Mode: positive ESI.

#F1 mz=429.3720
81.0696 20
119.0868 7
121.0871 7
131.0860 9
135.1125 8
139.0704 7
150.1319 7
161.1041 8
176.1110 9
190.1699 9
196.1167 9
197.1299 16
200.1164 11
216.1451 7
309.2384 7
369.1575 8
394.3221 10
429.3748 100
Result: Ion formula probably C29H49O2+. Retention 480 s.
